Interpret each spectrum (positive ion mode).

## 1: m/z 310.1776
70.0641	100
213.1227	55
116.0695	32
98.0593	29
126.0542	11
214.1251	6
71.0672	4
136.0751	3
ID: [M+H]+ of C15H23N3O4; probably Pro-Pro-Pro, O=C(O)C1CCCN1C(=O)C1CCCN1C(=O)C1CCCN1 or a near isomer. Class: Polypeptides. (p = 0.79). Retention time: 24 s.
Fragment ions: 70.0641 C4H8N+ | 98.0593 C5H8NO+ | 116.0695 C5H10NO2+ (loss of C10H14N2O2) | 126.0542 C6H8NO2+ (loss of C9H16N2O2) | 213.1227 C10H17N2O3+ (loss of C5H7NO)
Ranked candidates for C15H23N3O4 [M+H]+: 0.79 Pro-Pro-Pro, O=C(O)C1CCCN1C(=O)C1CCCN1C(=O)C1CCCN1 | 0.21 not listed

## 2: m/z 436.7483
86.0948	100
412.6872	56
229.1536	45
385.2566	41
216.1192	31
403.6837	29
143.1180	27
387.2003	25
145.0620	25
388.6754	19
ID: Low-mass fragments fit 143.1180 C7H15N2O+, 86.0948 C5H12N+. Formula: undetermined. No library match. Retention time: 173 s.

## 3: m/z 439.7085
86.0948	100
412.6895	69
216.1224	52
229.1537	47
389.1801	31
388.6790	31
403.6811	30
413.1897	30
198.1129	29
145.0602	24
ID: Precursor loses 2 H2O to 403.6811. Low-mass fragments fit 86.0948 C5H12N+. Formula: undetermined. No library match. Retention time: 173 s.

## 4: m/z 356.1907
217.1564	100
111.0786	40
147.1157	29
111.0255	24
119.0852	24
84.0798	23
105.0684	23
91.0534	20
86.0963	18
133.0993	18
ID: Candidate ion formulas, none certain: C18H30NO4S+ 0.68. The first would be C18H29NO4S as [M+H]+. Under C18H30NO4S+: fragments: 217.1564 C15H21O+, 147.1157 C11H15+, 133.0993 C10H13+, 119.0852 C9H11+, 111.0786 C7H11O+, 111.0255 C6H7S+, 105.0684 C8H9+, 91.0534 C7H7+, 86.0963 C5H12N+, 84.0798 C5H10N+. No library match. Retention time: 189 s.

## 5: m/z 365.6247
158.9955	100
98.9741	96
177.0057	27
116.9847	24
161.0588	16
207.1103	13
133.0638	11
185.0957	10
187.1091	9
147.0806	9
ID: Formula: undetermined. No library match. Retention time: 197 s.

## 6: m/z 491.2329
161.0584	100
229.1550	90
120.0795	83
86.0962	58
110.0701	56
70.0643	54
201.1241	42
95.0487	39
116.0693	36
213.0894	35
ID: Low-mass fragments fit 120.0795 C8H10N+, 116.0693 C5H10NO2+, 86.0962 C5H12N+, 70.0643 C4H8N+. Formula: undetermined. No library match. Retention time: 205 s.

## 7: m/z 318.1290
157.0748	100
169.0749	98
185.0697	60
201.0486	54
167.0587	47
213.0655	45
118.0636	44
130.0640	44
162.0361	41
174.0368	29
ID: Tentative composition C16H20N3O2S+. (p = 0.54). Retention time: 212 s.
Fragment ions: 118.0636 C8H8N+ | 130.0640 C9H8N+ (loss of C7H12N2O2S) | 157.0748 C10H9N2+ (loss of C6H11NO2S) | 162.0361 C9H8NS+ (loss of C7H12N2O2) | 167.0587 C11H7N2+ (loss of C5H13NO2S) | 169.0749 C11H9N2+ (loss of C5H11NO2S) | 174.0368 C10H8NS+ (loss of C6H12N2O2) | 185.0697 C11H9N2O+ (loss of C5H11NOS) | 213.0655 C12H9N2O2+ (loss of C4H11NS)

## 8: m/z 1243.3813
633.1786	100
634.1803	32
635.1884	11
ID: Composition C56H68NaO30+; not identified further. Much of the strong signal is not assigned to this ion. Retention time: 216 s.

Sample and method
Species: Homo sapiens
MS platform: maXis
Study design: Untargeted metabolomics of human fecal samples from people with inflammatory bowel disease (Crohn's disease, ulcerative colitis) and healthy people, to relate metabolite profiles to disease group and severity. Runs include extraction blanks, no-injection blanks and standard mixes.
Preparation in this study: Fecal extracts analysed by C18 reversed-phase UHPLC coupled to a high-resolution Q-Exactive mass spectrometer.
Material: feces
Clinical group: Crohn's disease
Study: IBD Severity Part 2 Human Samples
